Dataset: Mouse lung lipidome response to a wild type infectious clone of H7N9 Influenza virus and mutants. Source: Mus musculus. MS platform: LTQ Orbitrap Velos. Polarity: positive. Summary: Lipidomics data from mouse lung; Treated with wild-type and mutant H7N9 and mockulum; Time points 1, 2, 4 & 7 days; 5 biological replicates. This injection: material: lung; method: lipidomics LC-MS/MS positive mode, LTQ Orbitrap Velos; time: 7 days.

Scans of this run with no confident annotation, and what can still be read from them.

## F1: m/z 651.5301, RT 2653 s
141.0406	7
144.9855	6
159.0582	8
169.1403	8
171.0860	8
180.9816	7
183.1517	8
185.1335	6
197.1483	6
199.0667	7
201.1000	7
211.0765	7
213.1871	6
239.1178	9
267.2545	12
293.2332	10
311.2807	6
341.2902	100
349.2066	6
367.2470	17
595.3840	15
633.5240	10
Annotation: Composition C43H71O4+; not identified further. This scan alone may not settle the call. Some main peaks are unassigned, so the spectrum may be mixed.

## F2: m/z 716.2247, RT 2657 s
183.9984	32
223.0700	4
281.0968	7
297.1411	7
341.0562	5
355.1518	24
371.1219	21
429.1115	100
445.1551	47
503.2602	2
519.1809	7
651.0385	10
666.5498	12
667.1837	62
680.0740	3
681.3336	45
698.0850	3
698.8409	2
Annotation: Formula candidates: C33H38N3O15+ (score 0.15, explains 72%). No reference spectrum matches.

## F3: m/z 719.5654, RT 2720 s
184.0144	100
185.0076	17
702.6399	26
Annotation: A weak lead: PE O-34:2, C39H76NO7P, [M+NH4]+.
Peaks: 184.0144: C7H7NO3P+

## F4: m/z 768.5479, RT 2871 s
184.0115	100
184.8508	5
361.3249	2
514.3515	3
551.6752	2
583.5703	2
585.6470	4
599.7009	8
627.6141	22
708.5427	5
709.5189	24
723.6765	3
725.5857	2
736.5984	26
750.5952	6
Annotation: Best ion formula, uncertain: C43H79NO8P+.

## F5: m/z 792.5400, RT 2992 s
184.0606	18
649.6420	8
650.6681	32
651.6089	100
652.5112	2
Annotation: Composition C45H77NO8P+; not identified further. What was isolated is the M+2 isotope of that ion.

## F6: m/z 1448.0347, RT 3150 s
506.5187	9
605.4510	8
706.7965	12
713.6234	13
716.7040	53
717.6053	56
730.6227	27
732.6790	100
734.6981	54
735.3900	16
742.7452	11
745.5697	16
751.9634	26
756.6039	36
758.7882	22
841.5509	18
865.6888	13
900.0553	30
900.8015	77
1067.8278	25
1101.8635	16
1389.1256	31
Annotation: Best ion formula, uncertain: C82H149N2O14P2+. Another ion of the same compound would help confirm this. Some main peaks are unassigned, so the spectrum may be mixed.

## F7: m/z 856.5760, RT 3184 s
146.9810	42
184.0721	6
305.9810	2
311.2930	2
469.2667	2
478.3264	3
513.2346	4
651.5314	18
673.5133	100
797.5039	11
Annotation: A weak lead: PC 40:6, C48H84NO8P, [M+Na]+.
Peaks: 146.9810: C2H5NaO4P+ | 513.2346: C27H39NaO6P+ | 797.5039: C45H75NaO8P+ (C3H9N lost)

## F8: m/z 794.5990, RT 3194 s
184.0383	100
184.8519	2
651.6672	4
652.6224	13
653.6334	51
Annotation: A weak lead: PC O-38:5, C46H84NO7P, [M+H]+.
Peaks: 184.0383: C11H6NO2+ | 652.6224: C41H82NO4+ (C5H3O3P lost)

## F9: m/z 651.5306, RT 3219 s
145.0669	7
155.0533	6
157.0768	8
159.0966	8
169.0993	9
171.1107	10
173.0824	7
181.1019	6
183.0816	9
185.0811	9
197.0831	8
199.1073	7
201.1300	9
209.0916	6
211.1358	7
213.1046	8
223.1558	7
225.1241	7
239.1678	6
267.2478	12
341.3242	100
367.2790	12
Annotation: Composition C43H71O4+; not identified further. This scan alone may not settle the call. Some main peaks are unassigned, so the spectrum may be mixed.

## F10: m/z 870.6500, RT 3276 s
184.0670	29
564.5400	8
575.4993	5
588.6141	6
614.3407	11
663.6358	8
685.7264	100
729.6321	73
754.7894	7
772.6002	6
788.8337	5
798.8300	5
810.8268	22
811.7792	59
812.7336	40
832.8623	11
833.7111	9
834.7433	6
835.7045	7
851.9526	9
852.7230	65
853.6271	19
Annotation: Precursor loses NH3 to 853.6271, C2H8NO4P to 729.6321. Formula: undetermined. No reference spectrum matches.

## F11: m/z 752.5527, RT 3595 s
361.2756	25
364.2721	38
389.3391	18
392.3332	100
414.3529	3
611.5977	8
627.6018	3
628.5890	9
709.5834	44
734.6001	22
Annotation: Best ion formula, uncertain: C43H79NO7P+.

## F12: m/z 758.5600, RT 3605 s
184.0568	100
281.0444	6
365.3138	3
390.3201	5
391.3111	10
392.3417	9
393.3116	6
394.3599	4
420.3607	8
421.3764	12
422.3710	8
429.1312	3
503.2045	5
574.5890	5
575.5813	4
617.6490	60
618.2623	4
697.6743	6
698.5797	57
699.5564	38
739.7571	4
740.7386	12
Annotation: A weak lead: PC O-32:0;O, C40H82NO8P, [M+Na]+. Another ion of the same compound would help confirm this.
Peaks: 184.0568: C6H11NNaO4+ | 390.3201: C21H44NO5+

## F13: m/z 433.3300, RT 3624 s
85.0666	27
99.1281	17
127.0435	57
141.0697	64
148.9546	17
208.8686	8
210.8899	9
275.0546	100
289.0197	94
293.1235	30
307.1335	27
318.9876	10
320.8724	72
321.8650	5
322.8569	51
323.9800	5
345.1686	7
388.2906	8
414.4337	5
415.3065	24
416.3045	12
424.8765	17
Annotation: Precursor loses NH3 to 416.3045. Fragments with one fitting formula: 141.0697 C11H9+. Formula: undetermined. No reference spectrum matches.

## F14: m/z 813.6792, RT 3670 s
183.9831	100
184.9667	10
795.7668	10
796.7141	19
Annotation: Composition C47H94N2O6P+; not identified further. Another ion of the same compound would help confirm this. Some main peaks are unassigned, so the spectrum may be mixed.

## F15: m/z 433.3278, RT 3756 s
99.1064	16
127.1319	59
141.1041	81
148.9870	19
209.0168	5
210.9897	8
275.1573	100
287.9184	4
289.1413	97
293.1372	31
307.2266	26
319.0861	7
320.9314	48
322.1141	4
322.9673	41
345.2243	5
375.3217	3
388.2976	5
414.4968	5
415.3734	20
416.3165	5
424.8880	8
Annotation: Best ion formula, uncertain: C27H45O4+. Some main peaks are unassigned, so the spectrum may be mixed.

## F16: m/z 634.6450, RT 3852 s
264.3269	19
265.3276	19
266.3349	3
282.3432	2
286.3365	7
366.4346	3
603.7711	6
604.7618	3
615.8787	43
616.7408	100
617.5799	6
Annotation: Composition C42H84NO2+; not identified further. This scan alone may not settle the call. Some main peaks are unassigned, so the spectrum may be mixed.

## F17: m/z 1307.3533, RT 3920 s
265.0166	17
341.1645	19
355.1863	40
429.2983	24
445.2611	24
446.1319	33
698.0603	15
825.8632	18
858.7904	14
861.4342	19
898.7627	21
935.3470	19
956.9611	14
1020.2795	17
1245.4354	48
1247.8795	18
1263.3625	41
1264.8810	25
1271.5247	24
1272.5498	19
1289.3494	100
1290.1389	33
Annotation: Precursor loses H2O to 1289.3494, CO2 to 1263.3625. Formula: undetermined. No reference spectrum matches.

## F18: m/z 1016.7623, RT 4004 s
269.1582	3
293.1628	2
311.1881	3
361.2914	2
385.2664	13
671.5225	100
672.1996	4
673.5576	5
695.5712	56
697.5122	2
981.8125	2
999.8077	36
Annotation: C67H102NO6+; most likely C67H98O6 as [M+NH4]+. No structure assigned. This scan alone may not settle the call.
Peaks: 671.5225: C42H71O6+ | 695.5712: C49H75O2+

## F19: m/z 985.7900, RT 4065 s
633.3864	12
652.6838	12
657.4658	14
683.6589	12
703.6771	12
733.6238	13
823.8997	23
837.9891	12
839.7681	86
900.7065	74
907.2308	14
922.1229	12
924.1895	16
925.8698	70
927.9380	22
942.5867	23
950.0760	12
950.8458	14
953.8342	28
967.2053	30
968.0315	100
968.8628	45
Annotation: Best ion formula, uncertain: C63H105N2O6+. Another ion of the same compound would help confirm this.

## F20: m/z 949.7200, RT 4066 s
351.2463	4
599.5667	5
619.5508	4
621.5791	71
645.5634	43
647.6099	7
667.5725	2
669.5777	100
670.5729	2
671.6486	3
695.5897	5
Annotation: Best ion formula, uncertain: C61H98NaO6+.
Peaks: 621.5791: C40H77O4+ | 695.5897: C44H80NaO4+

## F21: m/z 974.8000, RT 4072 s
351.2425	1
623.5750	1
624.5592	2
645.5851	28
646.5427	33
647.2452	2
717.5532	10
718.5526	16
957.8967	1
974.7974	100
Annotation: Best ion formula, uncertain: C63H106NO6+. What was isolated is the M+2 isotope of that ion.

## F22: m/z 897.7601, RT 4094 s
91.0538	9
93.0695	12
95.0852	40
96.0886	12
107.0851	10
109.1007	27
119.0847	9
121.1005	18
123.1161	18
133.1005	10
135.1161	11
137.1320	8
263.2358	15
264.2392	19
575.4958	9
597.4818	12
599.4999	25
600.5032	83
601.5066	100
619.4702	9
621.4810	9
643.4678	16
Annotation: Fragments with one fitting formula: 137.1320 C10H17+, 135.1161 C10H15+, 133.1005 C10H13+, 123.1161 C9H15+, 121.1005 C9H13+, 119.0847 C9H11+, 109.1007 C8H13+, 107.0851 C8H11+, 95.0852 C7H11+, 93.0695 C7H9+, 91.0538 C7H7+. Formula: undetermined. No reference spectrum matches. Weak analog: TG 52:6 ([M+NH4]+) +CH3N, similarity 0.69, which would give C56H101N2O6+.
